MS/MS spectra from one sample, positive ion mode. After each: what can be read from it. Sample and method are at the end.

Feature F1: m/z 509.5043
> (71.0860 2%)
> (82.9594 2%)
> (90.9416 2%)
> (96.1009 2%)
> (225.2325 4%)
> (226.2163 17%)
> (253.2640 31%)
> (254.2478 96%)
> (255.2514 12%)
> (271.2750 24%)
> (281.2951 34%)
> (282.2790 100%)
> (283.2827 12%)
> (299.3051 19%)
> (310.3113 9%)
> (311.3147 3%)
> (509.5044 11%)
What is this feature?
Tentatively N-[2-(tetradecanoylamino)ethyl]hexadecanamide, CCCCCCCCCCCCCCCC(=O)NCCNC(=O)CCCCCCCCCCCCC or a related isomer (C32H64N2O2, [M+H]+). Likely class: Fatty Acyls. Retention time: 627 s.
Annotated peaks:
  225.2325: C14H29N2+
  226.2163: C14H28NO+
  253.2640: C16H33N2+
  254.2478: C16H32NO+
  271.2750: C16H35N2O+
  281.2951: C18H37N2+
  282.2790: C18H36NO+
  299.3051: C18H39N2O+
  310.3113: C20H40NO+
  509.5044: C32H65N2O2+ (precursor)
Candidates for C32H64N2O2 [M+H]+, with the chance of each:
  N-[2-(tetradecanoylamino)ethyl]hexadecanamide, CCCCCCCCCCCCCCCC(=O)NCCNC(=O)CCCCCCCCCCCCC, p=50%
  not listed, p=50%

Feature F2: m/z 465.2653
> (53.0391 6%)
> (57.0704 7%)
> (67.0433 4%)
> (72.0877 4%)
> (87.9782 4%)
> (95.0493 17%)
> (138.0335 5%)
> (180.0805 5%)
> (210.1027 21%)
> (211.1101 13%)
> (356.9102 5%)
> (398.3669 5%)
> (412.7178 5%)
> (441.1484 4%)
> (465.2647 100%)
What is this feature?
Candidate ion formulas, none certain: C30H33N4O+, score 0.36. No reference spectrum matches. Retention time: 628 s.

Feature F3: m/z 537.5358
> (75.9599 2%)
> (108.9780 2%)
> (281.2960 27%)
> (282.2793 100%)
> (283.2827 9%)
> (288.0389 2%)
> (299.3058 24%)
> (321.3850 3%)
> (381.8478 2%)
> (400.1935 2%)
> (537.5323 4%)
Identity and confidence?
Tentatively N-[2-(hexadecanoylamino)ethyl]hexadecanamide, CCCCCCCCCCCCCCCC(=O)NCCNC(=O)CCCCCCCCCCCCCCC or a related isomer (C34H68N2O2, [M+H]+). Likely class: Fatty Acyls. Retention time: 634 s.
Annotated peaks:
  281.2960: C18H37N2+
  282.2793: C18H36NO+
  299.3058: C18H39N2O+
  537.5323: C34H69N2O2+ (precursor)
Candidates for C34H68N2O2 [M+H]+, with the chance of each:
  N-[2-(hexadecanoylamino)ethyl]hexadecanamide, CCCCCCCCCCCCCCCC(=O)NCCNC(=O)CCCCCCCCCCCCCCC, p=68%
  not listed, p=32%

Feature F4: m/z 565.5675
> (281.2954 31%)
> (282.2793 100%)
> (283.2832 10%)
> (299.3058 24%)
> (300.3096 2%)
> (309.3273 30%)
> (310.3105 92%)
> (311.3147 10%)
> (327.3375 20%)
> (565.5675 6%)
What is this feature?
[M+H]+ of C36H72N2O2; probably N-[2-(hexadecanoylamino)ethyl]octadecanamide, CCCCCCCCCCCCCCCCCC(=O)NCCNC(=O)CCCCCCCCCCCCCCC or a near isomer. Likely class: Fatty Acyls. Retention time: 639 s.
Annotated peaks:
  281.2954: C18H37N2+
  282.2793: C18H36NO+
  299.3058: C18H39N2O+
  309.3273: C20H41N2+
  310.3105: C20H40NO+
  327.3375: C20H43N2O+
  565.5675: C36H73N2O2+ (precursor)
Candidates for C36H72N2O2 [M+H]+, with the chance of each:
  N-[2-(hexadecanoylamino)ethyl]octadecanamide, CCCCCCCCCCCCCCCCCC(=O)NCCNC(=O)CCCCCCCCCCCCCCC, p=73%
  not listed, p=27%

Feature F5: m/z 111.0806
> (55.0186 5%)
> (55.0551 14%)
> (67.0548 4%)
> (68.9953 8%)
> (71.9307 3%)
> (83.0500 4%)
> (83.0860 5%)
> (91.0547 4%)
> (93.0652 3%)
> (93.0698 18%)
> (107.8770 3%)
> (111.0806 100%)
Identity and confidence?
C7H11O+; most likely C7H10O as [M+H]+. No structure assigned. Retention time: 646 s.
Annotated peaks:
  55.0186: C3H3O+ (C4H8 lost)
  55.0551: C4H7+ (C3H4O lost)
  67.0548: C5H7+ (C2H4O lost)
  83.0500: C5H7O+ (C2H4 lost)
  83.0860: C6H11+ (CO lost)
  93.0698: C7H9+ (H2O lost)
  111.0806: C7H11O+ (precursor)
Candidates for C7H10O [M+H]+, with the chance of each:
  2,4-dimethylpenta-2,4-dienal, C=C(C)C=C(C)C=O, p=20%
  2,3-dimethylcyclobut-2-ene-1-carbaldehyde, CC1=C(C)C(C=O)C1, p=9%
  3,4-dimethylcyclopenta-1,3-dien-1-ol, CC1=C(C)CC(O)=C1, p=6%
  not listed, p=65%

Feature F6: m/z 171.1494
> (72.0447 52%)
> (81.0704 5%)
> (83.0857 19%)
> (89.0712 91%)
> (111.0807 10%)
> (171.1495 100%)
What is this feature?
Tentatively 3-Cyclohexyl-1,1-dimethylurea, CN(C)C(=O)NC1CCCCC1 or a related isomer (C9H18N2O, [M+H]+). Retention time: 646 s.
Annotated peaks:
  72.0447: C3H6NO+ (C6H13N lost)
  81.0704: C6H9+ (C3H10N2O lost)
  83.0857: C6H11+ (C3H8N2O lost)
  89.0712: C3H9N2O+ (C6H10 lost)
  111.0807: C7H11O+ (C2H8N2 lost)
  171.1495: C9H19N2O+ (precursor)
Candidates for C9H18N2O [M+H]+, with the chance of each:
  3-Cyclohexyl-1,1-dimethylurea, CN(C)C(=O)NC1CCCCC1, p=33%
  not listed, p=67%

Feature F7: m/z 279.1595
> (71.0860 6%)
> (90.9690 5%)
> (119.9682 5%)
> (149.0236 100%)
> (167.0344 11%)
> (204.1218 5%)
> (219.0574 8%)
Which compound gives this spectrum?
Tentatively MEHP, CCCCC(CC)COC(=O)c1ccccc1C(=O)O or a related isomer (C16H22O4, [M+H]+). Likely class: Benzene and substituted derivatives. Retention time: 650 s.
Annotated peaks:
  71.0860: C5H11+
  149.0236: C8H5O3+
  167.0344: C8H7O4+
Candidates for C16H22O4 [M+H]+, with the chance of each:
  MEHP, CCCCC(CC)COC(=O)c1ccccc1C(=O)O, p=33%
  Octyl hydrogen phthalate, CCCCCCCCOC(=O)c1ccccc1C(=O)O, p=4%
  not listed, p=63%

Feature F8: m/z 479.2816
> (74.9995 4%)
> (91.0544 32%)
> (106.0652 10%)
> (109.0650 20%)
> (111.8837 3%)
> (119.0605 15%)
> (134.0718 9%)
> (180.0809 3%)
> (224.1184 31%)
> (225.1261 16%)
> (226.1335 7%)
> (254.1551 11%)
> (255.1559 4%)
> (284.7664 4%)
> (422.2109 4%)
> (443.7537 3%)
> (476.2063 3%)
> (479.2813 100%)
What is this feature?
C31H35N4O+; most likely C31H34N4O as [M+H]+. No structure assigned. Retention time: 653 s.
Annotated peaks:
  91.0544: C7H7+
  106.0652: C7H8N+
  109.0650: C7H9O+
  119.0605: C7H7N2+
  134.0718: C7H8N3+
  180.0809: C13H10N+
  224.1184: C14H14N3+
  225.1261: C14H15N3+•
  226.1335: C14H16N3+
  254.1551: C17H20NO+
  422.2109: C27H26N4O+•
  479.2813: C31H35N4O+ (precursor)

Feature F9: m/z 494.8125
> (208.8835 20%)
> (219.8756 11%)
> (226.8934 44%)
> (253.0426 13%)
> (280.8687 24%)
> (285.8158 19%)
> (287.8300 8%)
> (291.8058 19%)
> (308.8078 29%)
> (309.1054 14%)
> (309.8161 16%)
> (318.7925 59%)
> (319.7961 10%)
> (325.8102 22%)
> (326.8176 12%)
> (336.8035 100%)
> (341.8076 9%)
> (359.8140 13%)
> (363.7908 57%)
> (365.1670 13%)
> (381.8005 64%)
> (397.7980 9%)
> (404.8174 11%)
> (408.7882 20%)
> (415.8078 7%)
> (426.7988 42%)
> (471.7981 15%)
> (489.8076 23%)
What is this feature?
Reads as inorganic or metal-containing ion. Retention time: 663 s.

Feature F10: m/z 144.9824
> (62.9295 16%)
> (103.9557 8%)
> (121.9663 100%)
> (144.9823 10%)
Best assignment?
Reads as inorganic or metal-containing ion. Retention time: 664 s.

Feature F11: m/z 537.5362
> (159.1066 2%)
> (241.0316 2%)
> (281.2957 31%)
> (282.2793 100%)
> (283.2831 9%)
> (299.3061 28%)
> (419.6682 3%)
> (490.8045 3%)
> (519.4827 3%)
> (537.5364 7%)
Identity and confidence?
Tentatively N-[2-(hexadecanoylamino)ethyl]hexadecanamide, CCCCCCCCCCCCCCCC(=O)NCCNC(=O)CCCCCCCCCCCCCCC or a related isomer (C34H68N2O2, [M+H]+). Likely class: Fatty Acyls. Retention time: 664 s.
Annotated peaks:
  281.2957: C18H37N2+
  282.2793: C18H36NO+
  299.3061: C18H39N2O+
  537.5364: C34H69N2O2+ (precursor)
Candidates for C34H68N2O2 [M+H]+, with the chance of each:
  N-[2-(hexadecanoylamino)ethyl]hexadecanamide, CCCCCCCCCCCCCCCC(=O)NCCNC(=O)CCCCCCCCCCCCCCC, p=68%
  not listed, p=32%

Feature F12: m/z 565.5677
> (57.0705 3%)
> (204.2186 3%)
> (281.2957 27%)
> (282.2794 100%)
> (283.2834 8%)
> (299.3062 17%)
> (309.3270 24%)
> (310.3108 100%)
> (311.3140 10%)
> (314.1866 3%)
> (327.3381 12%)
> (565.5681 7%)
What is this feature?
[M+H]+ of C36H72N2O2; probably N-[2-(hexadecanoylamino)ethyl]octadecanamide, CCCCCCCCCCCCCCCCCC(=O)NCCNC(=O)CCCCCCCCCCCCCCC or a near isomer. Likely class: Fatty Acyls. Retention time: 669 s.
Annotated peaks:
  281.2957: C18H37N2+
  282.2794: C18H36NO+
  299.3062: C18H39N2O+
  309.3270: C20H41N2+
  310.3108: C20H40NO+
  327.3381: C20H43N2O+
  565.5681: C36H73N2O2+ (precursor)
Candidates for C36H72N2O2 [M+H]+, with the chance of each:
  N-[2-(hexadecanoylamino)ethyl]octadecanamide, CCCCCCCCCCCCCCCCCC(=O)NCCNC(=O)CCCCCCCCCCCCCCC, p=73%
  not listed, p=27%

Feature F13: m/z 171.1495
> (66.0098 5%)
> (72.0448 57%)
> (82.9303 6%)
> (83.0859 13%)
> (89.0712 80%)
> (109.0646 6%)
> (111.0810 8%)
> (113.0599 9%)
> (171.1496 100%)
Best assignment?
C9H19N2O+; most likely C9H18N2O as [M+H]+. No structure assigned. Retention time: 677 s.
Annotated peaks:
  72.0448: C3H6NO+ (C6H13N lost)
  83.0859: C6H11+ (C3H8N2O lost)
  89.0712: C3H9N2O+ (C6H10 lost)
  111.0810: C7H11O+ (C2H8N2 lost)
  171.1496: C9H19N2O+ (precursor)
Candidates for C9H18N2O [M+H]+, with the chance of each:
  3-Cyclohexyl-1,1-dimethylurea, CN(C)C(=O)NC1CCCCC1, p=14%
  not listed, p=86%

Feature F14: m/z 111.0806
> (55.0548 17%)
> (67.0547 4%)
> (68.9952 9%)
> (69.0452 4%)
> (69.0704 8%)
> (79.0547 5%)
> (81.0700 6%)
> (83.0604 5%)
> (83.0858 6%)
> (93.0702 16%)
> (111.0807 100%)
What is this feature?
C7H11O+; most likely C7H10O as [M+H]+. No structure assigned. Retention time: 677 s.
Annotated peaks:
  55.0548: C4H7+ (C3H4O lost)
  67.0547: C5H7+ (C2H4O lost)
  69.0704: C5H9+ (C2H2O lost)
  79.0547: C6H7+ (CH4O lost)
  81.0700: C6H9+ (CH2O lost)
  83.0858: C6H11+ (CO lost)
  93.0702: C7H9+ (H2O lost)
  111.0807: C7H11O+ (precursor)
Candidates, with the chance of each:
  Cyclohexanecarboxylic acid, O=C(O)C1CCCCC1 as [M+H-H2O]+, p=15%
  cyclohexylidenemethanone, O=C=C1CCCCC1 as [M+H]+, p=11%
  not listed, p=74%

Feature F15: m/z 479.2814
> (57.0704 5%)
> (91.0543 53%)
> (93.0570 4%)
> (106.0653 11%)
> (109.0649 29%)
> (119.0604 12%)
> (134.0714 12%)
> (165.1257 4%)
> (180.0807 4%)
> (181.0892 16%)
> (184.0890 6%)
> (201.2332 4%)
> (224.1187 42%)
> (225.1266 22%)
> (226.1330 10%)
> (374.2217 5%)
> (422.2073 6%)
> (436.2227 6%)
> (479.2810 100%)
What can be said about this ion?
C31H35N4O+; most likely C31H34N4O as [M+H]+. No structure assigned. Retention time: 683 s.
Annotated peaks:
  57.0704: C4H9+
  91.0543: C7H7+
  106.0653: C7H8N+
  109.0649: C7H9O+
  119.0604: C7H7N2+
  134.0714: C7H8N3+
  180.0807: C13H10N+
  181.0892: C13H11N+•
  184.0890: C13H12O+•
  224.1187: C14H14N3+
  225.1266: C14H15N3+•
  479.2810: C31H35N4O+ (precursor)

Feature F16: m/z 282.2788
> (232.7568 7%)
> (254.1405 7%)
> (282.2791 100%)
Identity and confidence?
Composition C18H36NO+; not identified further. This scan alone may not settle the call. Retention time: 685 s.

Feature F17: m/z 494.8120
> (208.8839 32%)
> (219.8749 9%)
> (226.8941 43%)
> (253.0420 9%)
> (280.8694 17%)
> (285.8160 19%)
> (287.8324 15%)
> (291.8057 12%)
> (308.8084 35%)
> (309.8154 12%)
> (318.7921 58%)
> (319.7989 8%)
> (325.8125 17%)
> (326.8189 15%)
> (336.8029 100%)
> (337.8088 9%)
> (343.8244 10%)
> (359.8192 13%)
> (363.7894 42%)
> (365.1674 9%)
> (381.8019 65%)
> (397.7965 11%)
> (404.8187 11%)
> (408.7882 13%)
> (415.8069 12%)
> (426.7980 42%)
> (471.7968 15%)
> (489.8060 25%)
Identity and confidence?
Reads as inorganic or metal-containing ion. Retention time: 694 s.

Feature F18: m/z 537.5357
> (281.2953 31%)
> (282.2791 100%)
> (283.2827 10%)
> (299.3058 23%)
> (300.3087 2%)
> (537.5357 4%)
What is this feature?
Tentatively N-[2-(hexadecanoylamino)ethyl]hexadecanamide, CCCCCCCCCCCCCCCC(=O)NCCNC(=O)CCCCCCCCCCCCCCC or a related isomer (C34H68N2O2, [M+H]+). Likely class: Fatty Acyls. Retention time: 695 s.
Annotated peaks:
  281.2953: C18H37N2+
  282.2791: C18H36NO+
  299.3058: C18H39N2O+
  537.5357: C34H69N2O2+ (precursor)
Candidates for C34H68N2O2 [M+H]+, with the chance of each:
  N-[2-(hexadecanoylamino)ethyl]hexadecanamide, CCCCCCCCCCCCCCCC(=O)NCCNC(=O)CCCCCCCCCCCCCCC, p=68%
  not listed, p=32%

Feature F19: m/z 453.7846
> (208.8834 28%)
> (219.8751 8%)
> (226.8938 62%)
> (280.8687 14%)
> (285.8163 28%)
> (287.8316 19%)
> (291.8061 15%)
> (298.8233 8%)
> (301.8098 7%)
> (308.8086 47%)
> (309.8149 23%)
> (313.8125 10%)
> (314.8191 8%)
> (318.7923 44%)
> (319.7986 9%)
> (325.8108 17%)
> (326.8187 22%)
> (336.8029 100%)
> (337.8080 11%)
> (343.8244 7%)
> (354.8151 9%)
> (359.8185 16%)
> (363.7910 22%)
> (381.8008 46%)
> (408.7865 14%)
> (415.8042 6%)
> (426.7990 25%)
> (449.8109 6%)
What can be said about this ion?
Reads as inorganic or metal-containing ion. Retention time: 699 s.

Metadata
Species named by the depositors: Bacteria
MS platform: Q Exactive
Study design: Cheese-associated bacterial cultures were grown under different levels of iron limitation, with and without added iron, and extracted with methanol to look for siderophores. Cultures of two isolates and a CCA medium series are compared across dilution levels of the medium.
Sample: strain: JB232
Dataset: Cheese culture extracts 20190516
Tags: cheese, bacteria, siderophore
